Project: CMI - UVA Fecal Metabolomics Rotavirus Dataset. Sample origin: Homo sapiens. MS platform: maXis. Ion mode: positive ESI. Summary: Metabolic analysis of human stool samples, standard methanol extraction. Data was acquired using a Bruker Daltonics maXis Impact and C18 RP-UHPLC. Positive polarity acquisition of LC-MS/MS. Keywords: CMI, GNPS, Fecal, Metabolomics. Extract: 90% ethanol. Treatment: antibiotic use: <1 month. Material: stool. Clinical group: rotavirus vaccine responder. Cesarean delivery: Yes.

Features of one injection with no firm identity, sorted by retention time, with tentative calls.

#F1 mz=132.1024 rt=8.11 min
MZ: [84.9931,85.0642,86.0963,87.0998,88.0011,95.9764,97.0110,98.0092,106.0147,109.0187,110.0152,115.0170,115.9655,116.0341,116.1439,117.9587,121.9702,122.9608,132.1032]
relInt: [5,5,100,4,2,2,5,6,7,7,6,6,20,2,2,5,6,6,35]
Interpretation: Tentatively Leucine, CC(C)CC(N)C(=O)O or a related isomer (C6H13NO2, [M+H]+). This scan alone may not settle the call.
Chance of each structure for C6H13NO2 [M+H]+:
- Leucine, CC(C)CC(N)C(=O)O: 60%
- Isoleucine, CCC(C)C(N)C(=O)O: 5%
- other: 35%

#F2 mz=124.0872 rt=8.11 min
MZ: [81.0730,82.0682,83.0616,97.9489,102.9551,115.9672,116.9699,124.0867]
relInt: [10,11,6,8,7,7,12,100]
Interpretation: Best ion formula, uncertain: C6H10N3+.

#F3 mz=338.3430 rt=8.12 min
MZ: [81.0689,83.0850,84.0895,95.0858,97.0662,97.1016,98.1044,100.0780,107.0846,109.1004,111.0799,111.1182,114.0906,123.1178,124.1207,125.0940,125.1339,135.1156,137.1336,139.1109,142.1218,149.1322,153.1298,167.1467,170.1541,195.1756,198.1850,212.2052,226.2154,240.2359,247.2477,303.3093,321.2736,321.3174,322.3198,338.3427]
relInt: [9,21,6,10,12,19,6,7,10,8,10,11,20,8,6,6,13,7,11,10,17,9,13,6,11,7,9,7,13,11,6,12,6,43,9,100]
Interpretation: Main product ions: 321.3174 C22H41O+, 83.0850 C6H11+. Probably FA 22:1 amide, C22H43NO, as [M+H]+.

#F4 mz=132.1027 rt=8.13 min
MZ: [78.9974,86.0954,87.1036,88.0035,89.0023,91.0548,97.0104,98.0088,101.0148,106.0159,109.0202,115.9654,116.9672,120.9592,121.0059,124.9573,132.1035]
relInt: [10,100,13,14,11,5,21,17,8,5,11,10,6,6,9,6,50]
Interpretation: Ion formula C6H14NO2+; adduct and structure open. This scan alone may not settle the call.

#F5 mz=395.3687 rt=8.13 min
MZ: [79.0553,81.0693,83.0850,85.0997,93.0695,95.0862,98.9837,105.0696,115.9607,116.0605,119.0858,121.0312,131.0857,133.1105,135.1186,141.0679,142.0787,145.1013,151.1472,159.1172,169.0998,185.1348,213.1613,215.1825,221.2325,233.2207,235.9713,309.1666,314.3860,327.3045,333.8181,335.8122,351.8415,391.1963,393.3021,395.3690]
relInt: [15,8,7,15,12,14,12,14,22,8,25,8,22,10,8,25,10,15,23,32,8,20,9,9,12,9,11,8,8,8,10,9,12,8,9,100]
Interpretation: Peaks explained: 159.1172 C12H15+, 119.0858 C9H11+. Best ion formula, uncertain: C29H47+.

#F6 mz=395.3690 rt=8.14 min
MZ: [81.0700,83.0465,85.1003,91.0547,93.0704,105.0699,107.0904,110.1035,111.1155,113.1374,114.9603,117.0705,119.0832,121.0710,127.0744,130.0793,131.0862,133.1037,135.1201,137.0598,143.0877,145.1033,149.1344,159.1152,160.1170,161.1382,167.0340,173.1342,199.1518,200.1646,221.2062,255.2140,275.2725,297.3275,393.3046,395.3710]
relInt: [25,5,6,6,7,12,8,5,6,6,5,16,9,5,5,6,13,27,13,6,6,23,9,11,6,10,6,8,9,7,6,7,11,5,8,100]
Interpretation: Best ion formula, uncertain: C29H47+.

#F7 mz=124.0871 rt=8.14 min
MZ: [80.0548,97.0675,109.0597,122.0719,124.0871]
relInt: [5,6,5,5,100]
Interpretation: Ion formula C6H10N3+; adduct and structure open. This scan alone may not settle the call.

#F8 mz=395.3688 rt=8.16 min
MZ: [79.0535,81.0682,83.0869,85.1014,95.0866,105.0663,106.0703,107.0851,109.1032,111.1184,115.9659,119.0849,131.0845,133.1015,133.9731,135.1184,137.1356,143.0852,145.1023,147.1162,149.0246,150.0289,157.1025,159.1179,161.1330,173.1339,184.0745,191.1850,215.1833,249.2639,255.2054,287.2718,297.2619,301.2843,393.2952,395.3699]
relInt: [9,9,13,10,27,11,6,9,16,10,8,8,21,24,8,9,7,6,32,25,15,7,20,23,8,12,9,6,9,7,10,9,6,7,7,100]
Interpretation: Main product ions: 159.1179 C12H15+, 145.1023 C11H13+, 133.1015 C10H13+, 95.0866 C7H11+. Ion formula C29H47+; adduct and structure open.

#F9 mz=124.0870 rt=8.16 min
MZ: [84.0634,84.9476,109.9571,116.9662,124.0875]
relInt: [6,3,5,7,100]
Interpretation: Ion formula C6H10N3+; adduct and structure open. This scan alone may not settle the call.

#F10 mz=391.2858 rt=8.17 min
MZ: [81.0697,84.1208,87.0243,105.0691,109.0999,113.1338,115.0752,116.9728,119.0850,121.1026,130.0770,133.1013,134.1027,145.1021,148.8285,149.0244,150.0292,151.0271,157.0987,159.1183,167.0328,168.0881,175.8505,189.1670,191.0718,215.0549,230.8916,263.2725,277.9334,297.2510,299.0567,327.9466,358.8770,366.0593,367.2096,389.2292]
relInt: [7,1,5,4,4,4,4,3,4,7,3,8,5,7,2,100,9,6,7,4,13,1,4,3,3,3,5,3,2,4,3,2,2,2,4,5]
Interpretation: C24H39O4+; most likely C24H38O4 as [M+H]+. No structure assigned.

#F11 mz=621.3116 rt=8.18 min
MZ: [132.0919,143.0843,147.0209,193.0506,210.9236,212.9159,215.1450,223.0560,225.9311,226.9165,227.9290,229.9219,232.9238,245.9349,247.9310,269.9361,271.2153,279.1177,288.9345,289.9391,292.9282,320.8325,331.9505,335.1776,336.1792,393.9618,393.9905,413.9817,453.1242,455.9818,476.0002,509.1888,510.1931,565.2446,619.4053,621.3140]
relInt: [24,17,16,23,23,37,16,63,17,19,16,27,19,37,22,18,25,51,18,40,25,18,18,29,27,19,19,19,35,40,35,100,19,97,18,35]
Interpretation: Ion formula C33H51O7P2+; adduct and structure open. This scan alone may not settle the call. Some main peaks are unassigned, so the spectrum may be mixed.

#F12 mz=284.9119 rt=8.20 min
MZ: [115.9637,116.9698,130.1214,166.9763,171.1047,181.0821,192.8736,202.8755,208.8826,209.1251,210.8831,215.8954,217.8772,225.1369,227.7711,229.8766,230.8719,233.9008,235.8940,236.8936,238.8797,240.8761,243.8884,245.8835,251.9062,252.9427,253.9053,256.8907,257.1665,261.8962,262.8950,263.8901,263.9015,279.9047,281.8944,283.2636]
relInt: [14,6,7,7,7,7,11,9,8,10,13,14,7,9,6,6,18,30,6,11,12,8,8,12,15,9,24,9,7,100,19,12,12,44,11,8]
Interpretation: Likely inorganic or metal-containing ion.

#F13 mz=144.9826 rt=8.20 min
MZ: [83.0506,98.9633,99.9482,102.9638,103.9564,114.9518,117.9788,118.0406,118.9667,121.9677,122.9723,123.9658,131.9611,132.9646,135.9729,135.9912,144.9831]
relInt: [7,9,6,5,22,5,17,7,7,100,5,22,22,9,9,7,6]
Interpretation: Likely inorganic or metal-containing ion.

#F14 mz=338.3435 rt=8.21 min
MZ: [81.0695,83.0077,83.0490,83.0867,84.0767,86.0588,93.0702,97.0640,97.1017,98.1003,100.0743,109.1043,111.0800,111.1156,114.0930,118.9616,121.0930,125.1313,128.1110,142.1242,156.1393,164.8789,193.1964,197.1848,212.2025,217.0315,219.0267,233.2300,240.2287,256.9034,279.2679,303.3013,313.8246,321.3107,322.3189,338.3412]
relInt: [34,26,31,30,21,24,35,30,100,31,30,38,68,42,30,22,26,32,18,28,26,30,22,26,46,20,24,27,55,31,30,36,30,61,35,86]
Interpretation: Peaks explained: 212.2025 C13H26NO+, 111.0800 C7H11O+, 97.1017 C7H13+, 93.0702 C7H9+. Probably FA 22:1 amide, C22H43NO, as [M+H]+.

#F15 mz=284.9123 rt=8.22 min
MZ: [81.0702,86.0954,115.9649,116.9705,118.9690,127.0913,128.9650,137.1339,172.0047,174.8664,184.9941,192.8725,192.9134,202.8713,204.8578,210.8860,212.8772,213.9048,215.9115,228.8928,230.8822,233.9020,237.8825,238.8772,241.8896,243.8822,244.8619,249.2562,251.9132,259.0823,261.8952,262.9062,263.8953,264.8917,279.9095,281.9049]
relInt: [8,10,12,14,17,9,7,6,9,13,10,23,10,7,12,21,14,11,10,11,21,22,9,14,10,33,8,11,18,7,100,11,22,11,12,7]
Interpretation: Likely inorganic or metal-containing ion.

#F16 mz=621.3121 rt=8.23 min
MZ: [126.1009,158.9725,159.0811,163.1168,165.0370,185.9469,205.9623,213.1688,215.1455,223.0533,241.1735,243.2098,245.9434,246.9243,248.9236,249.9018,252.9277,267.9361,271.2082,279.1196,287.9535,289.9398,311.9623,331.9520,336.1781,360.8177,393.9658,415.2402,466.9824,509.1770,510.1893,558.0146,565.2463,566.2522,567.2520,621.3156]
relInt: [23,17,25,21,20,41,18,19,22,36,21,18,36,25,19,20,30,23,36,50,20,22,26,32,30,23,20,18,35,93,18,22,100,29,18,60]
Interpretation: Ion formula C33H51O7P2+; adduct and structure open. This scan alone may not settle the call. Some main peaks are unassigned, so the spectrum may be mixed.
